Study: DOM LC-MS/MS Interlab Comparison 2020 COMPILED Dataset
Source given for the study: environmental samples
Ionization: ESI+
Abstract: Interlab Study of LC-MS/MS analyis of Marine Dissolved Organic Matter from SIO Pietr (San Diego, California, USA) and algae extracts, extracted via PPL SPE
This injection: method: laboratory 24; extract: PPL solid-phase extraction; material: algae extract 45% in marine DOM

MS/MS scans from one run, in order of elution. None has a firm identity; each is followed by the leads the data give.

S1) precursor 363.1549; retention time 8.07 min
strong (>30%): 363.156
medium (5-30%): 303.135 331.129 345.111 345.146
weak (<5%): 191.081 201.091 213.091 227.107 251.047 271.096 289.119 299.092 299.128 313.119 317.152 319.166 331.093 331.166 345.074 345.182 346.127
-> Peaks explained: 345.146 C18H21N2O5+, 331.129 C17H19N2O5+, 191.081 C10H11N2O2+. Likely formula C18H22N2O6 ([M+H]+, ion C18H23N2O6+).

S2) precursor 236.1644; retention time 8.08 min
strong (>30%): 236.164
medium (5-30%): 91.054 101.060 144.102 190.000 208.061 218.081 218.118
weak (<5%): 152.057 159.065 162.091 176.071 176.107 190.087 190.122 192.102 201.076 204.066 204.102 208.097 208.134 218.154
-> Main product ions: 144.102 C7H14NO2+, 101.060 C5H9O2+, 91.054 C7H7+. Likely formula C14H21NO2 ([M+H]+, ion C14H22NO2+).

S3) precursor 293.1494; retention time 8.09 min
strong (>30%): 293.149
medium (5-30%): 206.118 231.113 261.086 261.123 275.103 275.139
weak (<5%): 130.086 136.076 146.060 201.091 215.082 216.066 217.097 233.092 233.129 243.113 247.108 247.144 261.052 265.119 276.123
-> Assigned ions: 275.139 C15H19N2O3+, 206.118 C12H16NO2+. Likely formula C15H20N2O4 ([M+H]+, ion C15H21N2O4+).
Candidates for C15H20N2O4 [M+H]+, with the chance of each: Epiderstatin, CC1CC(C)C(O)=NC1=CC(=O)CC1CC(=O)N=C(O)C1: 37% | Bripiodionen, CC(C)C1OC(=C2C(=O)C(CC(N)=O)N=C2O)C=CC1C: 10% | not listed: 53%

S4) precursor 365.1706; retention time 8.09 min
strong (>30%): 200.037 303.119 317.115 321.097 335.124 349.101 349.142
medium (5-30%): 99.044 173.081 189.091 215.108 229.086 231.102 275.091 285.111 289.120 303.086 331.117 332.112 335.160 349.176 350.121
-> Reads as calcium adduct ion (CaC12H32NO7Na+).

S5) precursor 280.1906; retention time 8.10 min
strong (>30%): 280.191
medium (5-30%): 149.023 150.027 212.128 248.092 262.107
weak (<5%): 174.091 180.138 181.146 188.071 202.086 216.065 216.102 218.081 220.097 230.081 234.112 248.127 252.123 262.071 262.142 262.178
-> Losses from the precursor: C5H8 to 212.128.

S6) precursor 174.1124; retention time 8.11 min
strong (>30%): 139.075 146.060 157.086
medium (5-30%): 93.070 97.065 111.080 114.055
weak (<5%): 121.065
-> Main product ions: 157.086 C8H13O3+, 139.075 C8H11O2+, 97.065 C6H9O+. Likely formula C8H12O3 ([M+NH4]+, ion C8H16NO3+).

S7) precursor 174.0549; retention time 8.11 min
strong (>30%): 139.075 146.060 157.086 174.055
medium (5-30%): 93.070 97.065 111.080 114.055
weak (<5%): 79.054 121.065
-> Tentatively 2-quinolinecarboxylic acid, O=C(O)c1ccc2ccccc2n1 or a related isomer (C10H7NO2, [M+H]+).

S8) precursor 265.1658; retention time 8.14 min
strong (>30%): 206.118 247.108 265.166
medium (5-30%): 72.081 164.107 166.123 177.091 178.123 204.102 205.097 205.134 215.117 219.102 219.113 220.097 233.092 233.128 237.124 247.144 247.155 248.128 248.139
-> Losses from the precursor: NH3 to 248.139, H2O to 247.155. Small ions: 166.123 C10H16NO+, 164.107 C10H14NO+, 72.081 C4H10N+.

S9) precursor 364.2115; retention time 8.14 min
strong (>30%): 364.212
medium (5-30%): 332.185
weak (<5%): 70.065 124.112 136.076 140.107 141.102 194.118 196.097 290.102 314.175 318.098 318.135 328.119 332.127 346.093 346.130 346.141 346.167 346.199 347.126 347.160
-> Likely formula C20H29NO5 ([M+H]+, ion C20H30NO5+). This scan alone may not settle the call.

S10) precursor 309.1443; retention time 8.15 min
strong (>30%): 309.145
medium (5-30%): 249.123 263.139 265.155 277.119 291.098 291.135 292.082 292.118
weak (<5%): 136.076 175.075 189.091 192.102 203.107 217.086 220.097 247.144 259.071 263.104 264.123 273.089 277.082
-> Best ion formula, uncertain: C15H21N2O5+.

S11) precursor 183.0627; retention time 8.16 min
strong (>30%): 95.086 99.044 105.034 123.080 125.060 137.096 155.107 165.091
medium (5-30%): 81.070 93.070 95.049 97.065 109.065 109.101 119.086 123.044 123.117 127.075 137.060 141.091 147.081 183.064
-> Best ion formula, uncertain: C7H12NaO4+. This ion alone may not settle the call.

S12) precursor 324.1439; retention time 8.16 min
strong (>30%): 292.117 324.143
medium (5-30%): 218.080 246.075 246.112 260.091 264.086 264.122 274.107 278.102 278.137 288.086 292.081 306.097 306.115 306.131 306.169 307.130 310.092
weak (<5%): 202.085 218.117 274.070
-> Losses from the precursor: CH4O to 292.117, C2H6O to 278.102.

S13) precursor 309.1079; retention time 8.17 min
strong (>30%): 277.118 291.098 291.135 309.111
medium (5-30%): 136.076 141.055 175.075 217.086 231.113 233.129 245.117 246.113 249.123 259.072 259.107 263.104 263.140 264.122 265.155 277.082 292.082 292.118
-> Best ion formula, uncertain: C14H17N2O6+. This spectrum alone may not be enough to confirm it.

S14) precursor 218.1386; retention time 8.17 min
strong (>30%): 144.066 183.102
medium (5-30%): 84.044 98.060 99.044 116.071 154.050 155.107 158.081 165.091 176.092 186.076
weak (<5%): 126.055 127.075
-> Composition C10H20NO4+; not identified further. This scan alone may not settle the call.

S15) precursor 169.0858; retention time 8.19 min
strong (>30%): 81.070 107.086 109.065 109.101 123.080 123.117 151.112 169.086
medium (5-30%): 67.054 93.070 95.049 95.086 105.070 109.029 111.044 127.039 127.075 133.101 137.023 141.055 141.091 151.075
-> Likely formula C9H12O3 ([M+H]+, ion C9H13O3+).

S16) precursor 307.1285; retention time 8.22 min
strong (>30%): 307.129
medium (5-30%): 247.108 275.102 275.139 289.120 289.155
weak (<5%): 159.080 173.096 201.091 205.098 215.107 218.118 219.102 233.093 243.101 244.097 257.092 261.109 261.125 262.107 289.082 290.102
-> Composition C15H19N2O5+; not identified further. May be an in-source fragment.

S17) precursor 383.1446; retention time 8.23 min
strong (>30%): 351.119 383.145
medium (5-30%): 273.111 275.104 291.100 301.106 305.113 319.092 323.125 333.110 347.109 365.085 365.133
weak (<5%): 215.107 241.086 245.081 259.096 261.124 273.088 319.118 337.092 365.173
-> Assigned ions: 351.119 C16H19N2O7+, 323.125 C15H19N2O6+, 319.092 C15H15N2O6+, 275.104 C14H15N2O4+. Likely formula C17H22N2O8 ([M+H]+, ion C17H23N2O8+).

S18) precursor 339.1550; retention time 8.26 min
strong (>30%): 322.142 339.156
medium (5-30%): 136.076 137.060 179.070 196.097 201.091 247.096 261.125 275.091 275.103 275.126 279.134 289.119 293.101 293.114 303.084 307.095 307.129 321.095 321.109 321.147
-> Likely formula C16H22N2O6 ([M+H]+, ion C16H23N2O6+).

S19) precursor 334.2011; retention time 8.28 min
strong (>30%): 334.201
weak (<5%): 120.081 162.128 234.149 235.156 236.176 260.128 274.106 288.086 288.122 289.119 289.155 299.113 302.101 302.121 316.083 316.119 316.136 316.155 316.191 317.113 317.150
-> Best ion formula, uncertain: C19H28NO4+.

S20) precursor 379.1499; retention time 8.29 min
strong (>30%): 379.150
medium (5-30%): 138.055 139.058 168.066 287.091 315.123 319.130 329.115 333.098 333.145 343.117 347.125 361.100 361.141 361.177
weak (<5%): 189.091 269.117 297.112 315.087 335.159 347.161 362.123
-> Best ion formula, uncertain: C18H23N2O7+. This scan alone may not settle the call.

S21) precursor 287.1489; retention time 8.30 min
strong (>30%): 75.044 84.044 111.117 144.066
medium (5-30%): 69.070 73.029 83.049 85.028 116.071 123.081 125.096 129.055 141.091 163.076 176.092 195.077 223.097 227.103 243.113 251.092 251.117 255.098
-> Losses from the precursor: C6H10O4 to 141.091, C6H10O5 to 125.096, C6H8O6 to 111.117. Small ions: 111.117 C8H15+, 84.044 C4H6NO+, 75.044 C3H7O2+.

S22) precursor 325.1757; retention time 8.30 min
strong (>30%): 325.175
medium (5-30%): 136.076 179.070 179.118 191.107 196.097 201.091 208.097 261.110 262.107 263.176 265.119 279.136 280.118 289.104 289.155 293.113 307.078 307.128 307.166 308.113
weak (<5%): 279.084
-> Reads as calcium adduct ion (CaC10H29N4O5+).
